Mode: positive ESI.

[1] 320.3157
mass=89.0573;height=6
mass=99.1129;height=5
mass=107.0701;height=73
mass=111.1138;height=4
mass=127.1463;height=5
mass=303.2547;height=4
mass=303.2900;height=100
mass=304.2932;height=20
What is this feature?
[M+NH4]+ of C18H38O3; a weak lead is 2-(2-tetradecoxyethoxy)ethanol, CCCCCCCCCCCCCCOCCOCCO or something close to it. A better scan would help confirm this. RT 7.6 min.
Peaks: 107.0701 C4H11O3+ | 303.2900 C18H39O3+ (NH3 lost)
Ranked candidates for C18H38O3 [M+NH4]+: 2-(2-tetradecoxyethoxy)ethanol, CCCCCCCCCCCCCCOCCOCCO, p=0.56 | not listed, p=0.44

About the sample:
Study organism: Homo sapiens
Acquired on: maXis
Preparation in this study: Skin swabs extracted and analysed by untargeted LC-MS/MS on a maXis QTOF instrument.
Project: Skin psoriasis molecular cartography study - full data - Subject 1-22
Tags: Skin, Psoriasis
